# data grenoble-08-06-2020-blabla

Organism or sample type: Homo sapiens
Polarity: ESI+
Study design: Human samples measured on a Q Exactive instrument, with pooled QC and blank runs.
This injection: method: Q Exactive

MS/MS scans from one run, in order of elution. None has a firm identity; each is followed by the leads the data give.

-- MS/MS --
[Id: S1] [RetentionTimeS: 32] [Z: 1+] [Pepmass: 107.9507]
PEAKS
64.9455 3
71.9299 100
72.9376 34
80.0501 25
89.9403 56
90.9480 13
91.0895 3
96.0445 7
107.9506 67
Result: Likely iron adduct ion: FeH4O3+.

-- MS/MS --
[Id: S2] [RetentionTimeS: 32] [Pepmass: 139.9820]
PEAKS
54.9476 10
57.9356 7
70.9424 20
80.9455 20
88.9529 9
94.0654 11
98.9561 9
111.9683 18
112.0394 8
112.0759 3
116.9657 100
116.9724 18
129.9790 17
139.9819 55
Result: Reads as inorganic or metal-containing ion.

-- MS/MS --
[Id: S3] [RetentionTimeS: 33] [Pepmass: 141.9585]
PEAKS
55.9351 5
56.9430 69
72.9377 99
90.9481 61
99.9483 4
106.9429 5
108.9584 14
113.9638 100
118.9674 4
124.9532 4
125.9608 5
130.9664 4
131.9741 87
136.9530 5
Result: Reads as inorganic or metal-containing ion.

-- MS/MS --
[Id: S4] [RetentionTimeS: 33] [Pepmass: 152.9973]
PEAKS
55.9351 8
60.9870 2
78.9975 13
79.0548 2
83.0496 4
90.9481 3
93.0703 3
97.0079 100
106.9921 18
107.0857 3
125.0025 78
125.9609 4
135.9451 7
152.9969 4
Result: Reads as metal adduct ion.

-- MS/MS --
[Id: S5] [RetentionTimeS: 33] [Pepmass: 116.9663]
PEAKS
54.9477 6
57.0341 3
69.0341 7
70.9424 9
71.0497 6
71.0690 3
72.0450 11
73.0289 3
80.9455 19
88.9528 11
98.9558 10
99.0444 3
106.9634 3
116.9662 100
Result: Precursor loses H2O to 98.9558, 2 H2O to 80.9455.

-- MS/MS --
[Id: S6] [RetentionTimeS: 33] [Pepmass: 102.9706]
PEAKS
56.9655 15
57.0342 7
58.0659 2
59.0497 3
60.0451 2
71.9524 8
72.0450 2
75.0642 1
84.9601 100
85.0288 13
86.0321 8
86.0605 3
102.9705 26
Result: Reads as inorganic or metal-containing ion. This scan alone may not settle the call.

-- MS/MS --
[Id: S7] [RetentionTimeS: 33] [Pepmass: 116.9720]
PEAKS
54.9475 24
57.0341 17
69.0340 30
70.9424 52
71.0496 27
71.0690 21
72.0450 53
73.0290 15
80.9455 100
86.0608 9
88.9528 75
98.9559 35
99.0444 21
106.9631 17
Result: Reads as inorganic or metal-containing ion. This scan alone may not settle the call.

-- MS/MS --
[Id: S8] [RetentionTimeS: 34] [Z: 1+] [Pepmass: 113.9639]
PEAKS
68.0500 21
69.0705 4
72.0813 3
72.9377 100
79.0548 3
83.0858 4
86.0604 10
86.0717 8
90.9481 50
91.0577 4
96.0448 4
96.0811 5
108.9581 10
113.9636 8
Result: Likely iron adduct ion: FeC2H4NO+.

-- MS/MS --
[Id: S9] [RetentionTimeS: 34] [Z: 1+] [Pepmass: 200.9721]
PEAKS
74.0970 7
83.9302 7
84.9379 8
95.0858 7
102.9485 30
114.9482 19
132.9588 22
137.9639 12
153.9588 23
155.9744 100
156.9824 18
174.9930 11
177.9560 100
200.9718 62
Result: Reads as inorganic or metal-containing ion.

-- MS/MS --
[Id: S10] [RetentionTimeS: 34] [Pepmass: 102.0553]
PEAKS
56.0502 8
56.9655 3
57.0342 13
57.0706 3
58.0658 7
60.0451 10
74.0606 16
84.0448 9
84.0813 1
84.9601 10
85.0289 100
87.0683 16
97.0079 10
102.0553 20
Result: C4H8NO2+; most likely C4H7NO2 as [M+H]+. No structure assigned.
Chance of each structure for C4H7NO2 [M+H]+: Acetoacetamide, CC(=O)CC(N)=O (0.26); other (0.74)
Peaks: m/z 56.0502 C3H6N+ loss of CH2O2; m/z 57.0342 C3H5O+ loss of CH3NO; m/z 58.0658 C3H8N+ loss of CO2; m/z 60.0451 C2H6NO+ loss of C2H2O; m/z 74.0606 C3H8NO+ loss of CO; m/z 84.0448 C4H6NO+ loss of H2O; m/z 85.0289 C4H5O2+ loss of NH3; m/z 102.0553 C4H8NO2+ precursor

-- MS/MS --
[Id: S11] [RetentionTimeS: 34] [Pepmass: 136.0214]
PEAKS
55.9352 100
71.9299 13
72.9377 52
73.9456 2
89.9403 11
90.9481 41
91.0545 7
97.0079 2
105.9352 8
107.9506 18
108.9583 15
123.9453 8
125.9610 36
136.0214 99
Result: Reads as inorganic or metal-containing ion.

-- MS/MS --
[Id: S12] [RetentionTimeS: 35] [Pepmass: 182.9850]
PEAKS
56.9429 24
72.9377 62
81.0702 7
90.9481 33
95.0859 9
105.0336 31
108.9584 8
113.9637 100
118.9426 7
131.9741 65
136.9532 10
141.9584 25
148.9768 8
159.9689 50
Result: Reads as inorganic or metal-containing ion. This scan alone may not settle the call.

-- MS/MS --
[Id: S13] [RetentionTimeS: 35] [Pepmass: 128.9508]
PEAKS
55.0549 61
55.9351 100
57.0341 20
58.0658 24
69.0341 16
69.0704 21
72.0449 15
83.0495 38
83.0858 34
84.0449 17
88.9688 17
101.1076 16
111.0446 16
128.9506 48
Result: Ion formula probably C2H3Cl2O2+. The call may need more than this one scan.

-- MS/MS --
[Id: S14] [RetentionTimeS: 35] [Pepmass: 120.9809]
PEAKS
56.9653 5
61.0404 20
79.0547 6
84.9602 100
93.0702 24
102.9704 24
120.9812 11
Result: Reads as inorganic or metal-containing ion. This scan alone may not settle the call.

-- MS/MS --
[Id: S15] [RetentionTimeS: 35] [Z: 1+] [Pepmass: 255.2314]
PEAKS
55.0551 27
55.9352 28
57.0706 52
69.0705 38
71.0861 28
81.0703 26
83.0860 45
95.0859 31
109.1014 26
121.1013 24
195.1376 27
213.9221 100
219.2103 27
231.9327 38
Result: Ion formula C16H31O2+; adduct and structure open.
Peaks: m/z 55.0551 C4H7+; m/z 57.0706 C4H9+; m/z 69.0705 C5H9+; m/z 71.0861 C5H11+; m/z 81.0703 C6H9+; m/z 83.0860 C6H11+; m/z 95.0859 C7H11+; m/z 109.1014 C8H13+; m/z 121.1013 C9H13+; m/z 219.2103 C16H27+ loss of 2 H2O

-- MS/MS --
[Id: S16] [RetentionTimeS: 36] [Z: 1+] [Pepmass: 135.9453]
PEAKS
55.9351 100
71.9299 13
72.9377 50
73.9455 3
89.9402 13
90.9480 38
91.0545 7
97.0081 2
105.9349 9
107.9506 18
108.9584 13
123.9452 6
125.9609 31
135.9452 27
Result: Reads as inorganic or metal-containing ion.

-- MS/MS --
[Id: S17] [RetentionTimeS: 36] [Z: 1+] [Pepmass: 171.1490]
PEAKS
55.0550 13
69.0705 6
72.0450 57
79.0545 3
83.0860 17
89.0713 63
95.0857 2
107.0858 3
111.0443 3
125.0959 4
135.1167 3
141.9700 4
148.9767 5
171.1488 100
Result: C9H19N2O+; most likely C9H18N2O as [M+H]+. No structure assigned.
Chance of each structure for C9H18N2O [M+H]+: 3-Cyclohexyl-1,1-dimethylurea, CN(C)C(=O)NC1CCCCC1 (0.48); other (0.52)
Peaks: m/z 55.0550 C4H7+; m/z 69.0705 C5H9+; m/z 72.0450 C3H6NO+ loss of C6H13N; m/z 79.0545 C6H7+ loss of C3H12N2O; m/z 83.0860 C6H11+ loss of C3H8N2O; m/z 89.0713 C3H9N2O+ loss of C6H10; m/z 107.0858 C8H11+ loss of CH8N2O; m/z 125.0959 C8H13O+ loss of CH6N2; m/z 171.1488 C9H19N2O+ precursor

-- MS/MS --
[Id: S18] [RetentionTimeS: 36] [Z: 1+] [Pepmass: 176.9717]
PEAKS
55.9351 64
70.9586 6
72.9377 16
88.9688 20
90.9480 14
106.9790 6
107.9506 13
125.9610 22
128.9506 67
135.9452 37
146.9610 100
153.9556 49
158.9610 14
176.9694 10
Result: Reads as inorganic or metal-containing ion.

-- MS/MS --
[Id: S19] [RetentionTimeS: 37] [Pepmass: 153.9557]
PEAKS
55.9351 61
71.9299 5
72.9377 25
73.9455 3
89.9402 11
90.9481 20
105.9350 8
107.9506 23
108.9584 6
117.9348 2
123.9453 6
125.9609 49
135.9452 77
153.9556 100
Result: Reads as inorganic or metal-containing ion.

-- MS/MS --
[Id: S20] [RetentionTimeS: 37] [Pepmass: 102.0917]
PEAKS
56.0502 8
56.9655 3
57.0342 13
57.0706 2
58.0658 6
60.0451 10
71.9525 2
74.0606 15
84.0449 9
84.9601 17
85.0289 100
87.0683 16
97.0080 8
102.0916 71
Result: Ion formula probably C5H12NO+.

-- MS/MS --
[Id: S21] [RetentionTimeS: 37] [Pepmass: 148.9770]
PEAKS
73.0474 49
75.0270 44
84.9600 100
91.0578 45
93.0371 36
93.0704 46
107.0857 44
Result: Likely iron adduct ion: FeC2H7NO3+. This scan alone may not settle the call.

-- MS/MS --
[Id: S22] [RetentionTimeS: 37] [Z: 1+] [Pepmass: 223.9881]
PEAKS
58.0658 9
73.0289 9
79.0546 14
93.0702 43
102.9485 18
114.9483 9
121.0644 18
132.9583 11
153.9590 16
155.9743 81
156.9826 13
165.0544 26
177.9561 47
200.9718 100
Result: Reads as inorganic or metal-containing ion.

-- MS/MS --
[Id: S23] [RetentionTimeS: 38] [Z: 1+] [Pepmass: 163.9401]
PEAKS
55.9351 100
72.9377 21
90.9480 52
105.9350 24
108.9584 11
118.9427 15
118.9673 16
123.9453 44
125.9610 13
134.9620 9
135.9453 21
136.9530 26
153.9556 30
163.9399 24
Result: Reads as inorganic or metal-containing ion.

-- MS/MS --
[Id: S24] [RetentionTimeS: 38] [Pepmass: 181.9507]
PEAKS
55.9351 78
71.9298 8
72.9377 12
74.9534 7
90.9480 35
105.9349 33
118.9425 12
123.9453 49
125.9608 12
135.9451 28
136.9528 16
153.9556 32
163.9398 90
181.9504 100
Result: Reads as inorganic or metal-containing ion.

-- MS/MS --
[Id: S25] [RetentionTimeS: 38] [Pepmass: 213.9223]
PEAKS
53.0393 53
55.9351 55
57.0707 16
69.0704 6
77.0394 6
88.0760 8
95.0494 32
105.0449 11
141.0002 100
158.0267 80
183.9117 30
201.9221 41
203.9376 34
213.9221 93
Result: Reads as inorganic or metal-containing ion. This scan alone may not settle the call.

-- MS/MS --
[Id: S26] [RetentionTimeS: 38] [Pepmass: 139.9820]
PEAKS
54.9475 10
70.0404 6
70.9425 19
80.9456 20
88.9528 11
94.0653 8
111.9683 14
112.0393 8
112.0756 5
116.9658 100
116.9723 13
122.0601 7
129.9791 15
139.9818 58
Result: Reads as inorganic or metal-containing ion.

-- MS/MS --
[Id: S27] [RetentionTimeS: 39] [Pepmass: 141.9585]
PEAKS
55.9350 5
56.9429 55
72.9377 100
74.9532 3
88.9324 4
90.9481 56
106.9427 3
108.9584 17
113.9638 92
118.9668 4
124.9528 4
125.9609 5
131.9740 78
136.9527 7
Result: Reads as inorganic or metal-containing ion.

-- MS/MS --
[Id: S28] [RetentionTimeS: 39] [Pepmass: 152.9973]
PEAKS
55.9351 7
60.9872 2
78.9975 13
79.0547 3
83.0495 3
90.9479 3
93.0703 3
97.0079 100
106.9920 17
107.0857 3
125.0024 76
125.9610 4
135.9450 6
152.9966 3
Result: Reads as metal adduct ion.

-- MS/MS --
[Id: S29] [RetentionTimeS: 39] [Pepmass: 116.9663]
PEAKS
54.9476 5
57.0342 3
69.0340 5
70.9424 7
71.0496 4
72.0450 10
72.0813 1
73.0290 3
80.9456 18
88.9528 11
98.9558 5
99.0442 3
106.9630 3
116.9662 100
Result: Precursor loses H2O to 98.9558, 2 H2O to 80.9456.
